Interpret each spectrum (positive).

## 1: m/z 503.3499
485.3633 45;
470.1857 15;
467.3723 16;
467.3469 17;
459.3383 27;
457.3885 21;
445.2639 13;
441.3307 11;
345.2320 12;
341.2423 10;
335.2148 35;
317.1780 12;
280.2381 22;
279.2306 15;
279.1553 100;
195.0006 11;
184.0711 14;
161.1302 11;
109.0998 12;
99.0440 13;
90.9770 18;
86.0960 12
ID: Losses from the precursor: HCl to 467.3723. By mass alone: 99.0440 C5H7O2+, 86.0960 C5H12N+.

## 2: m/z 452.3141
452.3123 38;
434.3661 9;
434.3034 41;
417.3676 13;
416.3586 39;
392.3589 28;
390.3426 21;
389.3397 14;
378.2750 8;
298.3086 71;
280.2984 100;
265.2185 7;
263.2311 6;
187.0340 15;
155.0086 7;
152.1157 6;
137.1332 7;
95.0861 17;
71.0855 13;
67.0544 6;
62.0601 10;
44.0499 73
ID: Losses from the precursor: H2O to 434.3034. By mass alone: 71.0855 C5H11+, 67.0544 C5H7+, 62.0601 C2H8NO+.

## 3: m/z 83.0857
55.0551 100 C4H7+ (loss of C2H4);
55.0174 17;
54.9854 7;
53.9400 15;
53.0395 21;
43.0547 12 C3H7+ (loss of C3H4);
42.0351 6;
41.0391 80 C3H5+ (loss of C3H6)
ID: Ion formula probably C6H11+. This spectrum alone may not be enough to confirm it.

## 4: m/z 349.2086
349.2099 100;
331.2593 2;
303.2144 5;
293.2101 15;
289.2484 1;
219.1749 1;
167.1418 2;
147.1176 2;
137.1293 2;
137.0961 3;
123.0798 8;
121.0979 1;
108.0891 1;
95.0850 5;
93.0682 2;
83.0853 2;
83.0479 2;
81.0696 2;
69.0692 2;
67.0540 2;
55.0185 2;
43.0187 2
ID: By mass alone: 137.0961 C9H13O+, 123.0798 C8H11O+, 95.0850 C7H11+, 83.0853 C6H11+, 81.0696 C6H9+, 67.0540 C5H7+.

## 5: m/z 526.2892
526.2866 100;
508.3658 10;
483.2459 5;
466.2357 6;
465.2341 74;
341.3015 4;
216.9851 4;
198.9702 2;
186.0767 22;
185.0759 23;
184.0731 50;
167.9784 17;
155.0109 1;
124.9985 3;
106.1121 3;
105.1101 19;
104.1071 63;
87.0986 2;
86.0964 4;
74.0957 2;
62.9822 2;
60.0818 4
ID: By mass alone: 104.1071 C5H14NO+, 86.0964 C5H12N+. Commonly read as 104.1071 (choline), though other structures fit.

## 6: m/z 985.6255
985.6136 4 C46H96N2NaO14P2+ (precursor);
547.3564 13;
546.3463 11;
505.3106 11;
504.3043 100 C23H48NNaO7P+;
461.2621 5;
444.2457 3;
184.0780 2
ID: Ion formula probably C46H96N2NaO14P2+.

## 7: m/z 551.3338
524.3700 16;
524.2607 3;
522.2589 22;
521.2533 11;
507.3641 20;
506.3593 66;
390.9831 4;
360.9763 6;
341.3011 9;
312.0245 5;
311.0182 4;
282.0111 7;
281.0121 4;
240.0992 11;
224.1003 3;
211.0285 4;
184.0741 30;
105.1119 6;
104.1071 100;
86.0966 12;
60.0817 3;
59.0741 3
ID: By mass alone: 104.1071 C5H14NO+, 86.0966 C5H12N+. Commonly read as 104.1071 (choline), though other structures fit.

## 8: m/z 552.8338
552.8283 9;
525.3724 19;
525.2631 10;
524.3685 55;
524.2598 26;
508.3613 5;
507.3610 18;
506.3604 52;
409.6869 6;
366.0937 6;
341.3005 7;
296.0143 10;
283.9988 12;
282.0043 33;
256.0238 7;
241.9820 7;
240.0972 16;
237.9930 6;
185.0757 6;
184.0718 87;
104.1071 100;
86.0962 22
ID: By mass alone: 104.1071 C5H14NO+, 86.0962 C5H12N+. Commonly read as 104.1071 (choline), though other structures fit.

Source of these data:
Species: Homo sapiens
Mass spectrometer: 6545 Q-TOF LC/MS
Dataset: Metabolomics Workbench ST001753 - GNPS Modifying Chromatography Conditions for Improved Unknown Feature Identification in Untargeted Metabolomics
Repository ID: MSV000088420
